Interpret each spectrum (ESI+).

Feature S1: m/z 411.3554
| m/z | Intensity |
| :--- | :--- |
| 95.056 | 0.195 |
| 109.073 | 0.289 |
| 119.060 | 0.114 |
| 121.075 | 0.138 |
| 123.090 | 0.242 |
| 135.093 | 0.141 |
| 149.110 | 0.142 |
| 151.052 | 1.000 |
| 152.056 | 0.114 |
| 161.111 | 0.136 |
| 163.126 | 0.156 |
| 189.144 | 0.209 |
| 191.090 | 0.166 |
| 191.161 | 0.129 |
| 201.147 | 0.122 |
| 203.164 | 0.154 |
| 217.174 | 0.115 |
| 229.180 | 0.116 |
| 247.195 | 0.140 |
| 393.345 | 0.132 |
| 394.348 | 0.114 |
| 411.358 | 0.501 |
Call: By mass alone: 121.075 C7H9N2+, 119.060 C7H7N2+. It comes off at 8.3 min.

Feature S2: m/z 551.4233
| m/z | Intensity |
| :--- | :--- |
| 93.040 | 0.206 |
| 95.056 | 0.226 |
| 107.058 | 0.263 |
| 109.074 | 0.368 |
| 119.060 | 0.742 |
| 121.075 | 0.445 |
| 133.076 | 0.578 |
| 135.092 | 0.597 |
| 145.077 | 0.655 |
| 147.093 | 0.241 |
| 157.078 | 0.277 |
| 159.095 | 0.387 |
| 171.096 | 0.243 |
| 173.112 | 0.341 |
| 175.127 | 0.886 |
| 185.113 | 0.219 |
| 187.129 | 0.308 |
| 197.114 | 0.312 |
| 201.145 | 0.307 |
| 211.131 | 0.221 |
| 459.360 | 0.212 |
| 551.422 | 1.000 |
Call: By mass alone: 133.076 C8H9N2+, 119.060 C7H7N2+. It comes off at 8.2 min.

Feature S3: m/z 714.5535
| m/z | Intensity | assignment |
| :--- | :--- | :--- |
| 250.240 | 0.106 |  |
| 262.238 | 1.000 | C14H32NO3+ |
| 263.241 | 0.381 |  |
| 264.255 | 0.477 |  |
| 265.259 | 0.091 |  |
| 280.249 | 0.223 |  |
| 412.285 | 0.182 |  |
| 414.297 | 0.225 |  |
| 415.300 | 0.117 |  |
| 516.473 | 0.209 |  |
| 517.480 | 0.102 |  |
| 534.489 | 0.472 | C34H64NO3+ |
| 535.490 | 0.169 |  |
| 536.487 | 0.090 |  |
| 694.562 | 0.146 |  |
| 695.542 | 0.109 |  |
| 696.540 | 0.924 | C40H74NO8+ (H2O lost) |
| 697.549 | 0.352 | C40H75NO8+• |
| 698.546 | 0.192 |  |
| 698.600 | 0.095 |  |
| 711.554 | 0.169 |  |
| 712.540 | 0.310 |  |
Call: Ion C40H76NO9+, likely [M+H]+ of C40H75NO9; structure open. It comes off at 8.4 min.

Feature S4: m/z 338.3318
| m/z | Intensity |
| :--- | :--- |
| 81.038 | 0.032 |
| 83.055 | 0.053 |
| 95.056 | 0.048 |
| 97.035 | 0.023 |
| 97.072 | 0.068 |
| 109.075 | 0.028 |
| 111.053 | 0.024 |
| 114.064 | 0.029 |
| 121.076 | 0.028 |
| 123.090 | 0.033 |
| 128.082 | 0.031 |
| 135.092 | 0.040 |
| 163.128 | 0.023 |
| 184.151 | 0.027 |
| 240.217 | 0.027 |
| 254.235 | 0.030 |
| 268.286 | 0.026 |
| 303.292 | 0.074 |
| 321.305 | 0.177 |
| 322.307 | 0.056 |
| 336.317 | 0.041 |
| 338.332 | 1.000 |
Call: Neutral losses: H2O + NH3 to 303.292. By mass alone: 135.092 C8H11N2+, 121.076 C7H9N2+. It comes off at 8.2 min.

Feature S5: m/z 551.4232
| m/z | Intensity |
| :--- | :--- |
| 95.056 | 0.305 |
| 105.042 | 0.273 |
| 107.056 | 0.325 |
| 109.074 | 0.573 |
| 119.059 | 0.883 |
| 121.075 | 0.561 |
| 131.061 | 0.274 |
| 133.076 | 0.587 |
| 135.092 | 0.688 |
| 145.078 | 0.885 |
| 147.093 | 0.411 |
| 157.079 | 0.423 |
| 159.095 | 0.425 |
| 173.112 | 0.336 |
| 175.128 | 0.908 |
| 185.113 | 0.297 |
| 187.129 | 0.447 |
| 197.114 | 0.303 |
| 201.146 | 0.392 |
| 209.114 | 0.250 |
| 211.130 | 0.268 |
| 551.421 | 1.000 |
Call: By mass alone: 133.076 C8H9N2+, 121.075 C7H9N2+. It comes off at 8.2 min.

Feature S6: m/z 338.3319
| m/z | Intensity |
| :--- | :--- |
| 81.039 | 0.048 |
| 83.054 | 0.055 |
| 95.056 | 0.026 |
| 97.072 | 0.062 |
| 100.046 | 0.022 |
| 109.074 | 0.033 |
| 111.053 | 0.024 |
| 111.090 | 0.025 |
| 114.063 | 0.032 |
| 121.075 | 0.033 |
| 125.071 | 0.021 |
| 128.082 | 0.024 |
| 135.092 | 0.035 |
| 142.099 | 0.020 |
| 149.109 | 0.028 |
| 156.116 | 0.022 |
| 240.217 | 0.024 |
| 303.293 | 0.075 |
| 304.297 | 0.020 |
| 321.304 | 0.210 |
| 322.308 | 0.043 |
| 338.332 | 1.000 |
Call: Neutral losses: NH3 to 321.304, H2O + NH3 to 303.293. By mass alone: 128.082 C5H10N3O+, 121.075 C7H9N2+. It comes off at 8.2 min.

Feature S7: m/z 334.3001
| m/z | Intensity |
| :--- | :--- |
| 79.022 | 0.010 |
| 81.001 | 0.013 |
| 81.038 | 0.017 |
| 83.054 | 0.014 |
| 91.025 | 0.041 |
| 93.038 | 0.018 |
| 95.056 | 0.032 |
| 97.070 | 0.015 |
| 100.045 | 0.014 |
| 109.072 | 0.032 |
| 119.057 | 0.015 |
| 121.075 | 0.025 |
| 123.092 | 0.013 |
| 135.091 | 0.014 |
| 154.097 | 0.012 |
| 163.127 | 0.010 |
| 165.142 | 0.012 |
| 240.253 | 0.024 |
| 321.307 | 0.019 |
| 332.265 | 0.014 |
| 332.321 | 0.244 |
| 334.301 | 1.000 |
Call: By mass alone: 123.092 C7H11N2+, 121.075 C7H9N2+. It comes off at 8.3 min.

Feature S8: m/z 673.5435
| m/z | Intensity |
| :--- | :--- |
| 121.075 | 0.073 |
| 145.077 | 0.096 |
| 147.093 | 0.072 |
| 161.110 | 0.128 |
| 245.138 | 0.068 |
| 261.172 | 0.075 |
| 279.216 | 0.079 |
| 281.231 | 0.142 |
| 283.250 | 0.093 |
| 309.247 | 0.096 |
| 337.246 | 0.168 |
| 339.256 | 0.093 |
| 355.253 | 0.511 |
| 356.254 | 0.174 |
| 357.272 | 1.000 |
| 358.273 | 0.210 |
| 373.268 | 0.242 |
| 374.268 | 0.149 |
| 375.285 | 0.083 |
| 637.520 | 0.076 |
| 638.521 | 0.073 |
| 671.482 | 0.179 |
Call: By mass alone: 121.075 C7H9N2+. It comes off at 8.5 min.

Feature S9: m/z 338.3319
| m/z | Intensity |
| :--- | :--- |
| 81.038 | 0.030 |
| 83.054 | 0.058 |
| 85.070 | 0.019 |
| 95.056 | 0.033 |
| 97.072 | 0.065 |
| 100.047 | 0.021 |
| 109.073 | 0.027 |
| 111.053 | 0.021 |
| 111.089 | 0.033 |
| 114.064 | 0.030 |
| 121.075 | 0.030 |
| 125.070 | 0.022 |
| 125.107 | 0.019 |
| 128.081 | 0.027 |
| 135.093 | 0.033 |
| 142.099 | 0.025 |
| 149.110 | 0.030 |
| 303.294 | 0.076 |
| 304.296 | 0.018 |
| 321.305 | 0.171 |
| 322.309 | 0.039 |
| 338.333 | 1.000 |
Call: Neutral losses: NH3 to 321.305, H2O + NH3 to 303.294. By mass alone: 128.081 C5H10N3O+, 125.107 C7H13N2+. It comes off at 8.2 min.

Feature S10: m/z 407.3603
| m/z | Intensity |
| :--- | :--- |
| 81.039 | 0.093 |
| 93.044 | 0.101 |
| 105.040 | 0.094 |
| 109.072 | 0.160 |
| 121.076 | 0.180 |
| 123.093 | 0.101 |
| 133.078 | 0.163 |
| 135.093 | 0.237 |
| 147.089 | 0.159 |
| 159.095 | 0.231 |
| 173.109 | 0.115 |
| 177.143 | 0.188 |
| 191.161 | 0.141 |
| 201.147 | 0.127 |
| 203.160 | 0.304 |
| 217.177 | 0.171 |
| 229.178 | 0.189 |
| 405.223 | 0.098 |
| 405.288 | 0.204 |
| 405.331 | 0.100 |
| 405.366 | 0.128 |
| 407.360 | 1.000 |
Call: By mass alone: 121.076 C7H9N2+, 93.044 C5H5N2+. It comes off at 8.4 min.

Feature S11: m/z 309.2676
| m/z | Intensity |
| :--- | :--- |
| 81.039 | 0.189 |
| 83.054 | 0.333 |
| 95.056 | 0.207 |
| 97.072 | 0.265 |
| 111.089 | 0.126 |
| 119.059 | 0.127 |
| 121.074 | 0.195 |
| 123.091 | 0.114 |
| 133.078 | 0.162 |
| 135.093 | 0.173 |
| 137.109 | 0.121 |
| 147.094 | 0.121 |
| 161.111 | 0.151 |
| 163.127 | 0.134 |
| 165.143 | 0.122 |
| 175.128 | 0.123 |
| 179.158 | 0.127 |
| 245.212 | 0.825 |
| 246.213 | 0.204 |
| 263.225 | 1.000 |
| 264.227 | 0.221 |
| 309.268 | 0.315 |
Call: Neutral losses: C2H6O to 263.225. It comes off at 8.2 min.

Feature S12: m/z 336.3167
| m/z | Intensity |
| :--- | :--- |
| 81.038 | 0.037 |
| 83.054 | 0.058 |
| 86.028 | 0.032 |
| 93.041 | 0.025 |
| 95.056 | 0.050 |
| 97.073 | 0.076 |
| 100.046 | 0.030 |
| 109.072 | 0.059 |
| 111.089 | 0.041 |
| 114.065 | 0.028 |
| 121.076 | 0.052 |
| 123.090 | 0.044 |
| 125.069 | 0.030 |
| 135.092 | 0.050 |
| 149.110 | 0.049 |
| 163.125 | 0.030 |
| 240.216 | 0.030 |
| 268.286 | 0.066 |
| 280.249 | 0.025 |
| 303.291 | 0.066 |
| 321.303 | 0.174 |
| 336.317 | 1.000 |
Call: By mass alone: 121.076 C7H9N2+, 114.065 C4H8N3O+. It comes off at 8.5 min.

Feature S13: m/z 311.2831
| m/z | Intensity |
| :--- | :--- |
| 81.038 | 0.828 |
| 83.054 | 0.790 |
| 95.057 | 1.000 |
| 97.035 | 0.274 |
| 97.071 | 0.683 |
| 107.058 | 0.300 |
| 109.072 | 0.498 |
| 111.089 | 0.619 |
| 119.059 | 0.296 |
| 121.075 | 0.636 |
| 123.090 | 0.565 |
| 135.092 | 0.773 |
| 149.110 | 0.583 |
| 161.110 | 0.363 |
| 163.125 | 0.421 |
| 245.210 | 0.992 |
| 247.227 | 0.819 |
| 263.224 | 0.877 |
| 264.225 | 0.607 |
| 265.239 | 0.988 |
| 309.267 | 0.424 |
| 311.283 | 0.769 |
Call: Neutral losses: C2H6O to 265.239. It comes off at 8.2 min.

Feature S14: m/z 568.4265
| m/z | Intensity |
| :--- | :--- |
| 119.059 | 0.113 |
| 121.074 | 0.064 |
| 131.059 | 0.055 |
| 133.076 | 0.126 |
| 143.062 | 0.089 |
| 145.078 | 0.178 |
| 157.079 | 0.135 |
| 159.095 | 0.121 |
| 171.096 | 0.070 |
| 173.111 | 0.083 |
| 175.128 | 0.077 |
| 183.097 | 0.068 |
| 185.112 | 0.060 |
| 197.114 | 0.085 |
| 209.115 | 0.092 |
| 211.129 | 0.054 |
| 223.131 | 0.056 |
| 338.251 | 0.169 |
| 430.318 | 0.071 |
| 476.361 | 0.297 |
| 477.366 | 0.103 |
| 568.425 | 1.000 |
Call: By mass alone: 133.076 C8H9N2+. It comes off at 8.2 min.

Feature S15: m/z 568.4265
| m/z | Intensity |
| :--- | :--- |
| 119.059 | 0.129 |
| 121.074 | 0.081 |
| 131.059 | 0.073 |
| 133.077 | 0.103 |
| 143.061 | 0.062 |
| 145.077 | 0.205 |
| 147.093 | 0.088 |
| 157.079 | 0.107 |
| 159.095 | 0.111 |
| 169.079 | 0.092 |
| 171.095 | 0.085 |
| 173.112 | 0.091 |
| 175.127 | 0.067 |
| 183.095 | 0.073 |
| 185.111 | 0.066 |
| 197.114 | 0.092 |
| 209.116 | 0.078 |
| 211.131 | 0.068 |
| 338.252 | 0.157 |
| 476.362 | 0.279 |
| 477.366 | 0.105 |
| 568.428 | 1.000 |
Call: By mass alone: 143.061 C9H7N2+. It comes off at 8.2 min.

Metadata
Species: Homo sapiens
MS platform: maXis
Sample metadata: material: feces on swab; treatment: storage in 100% ethanol
Data set: 20200205 FecalKit LCMS Evaluation
Keywords: fecal, swabs
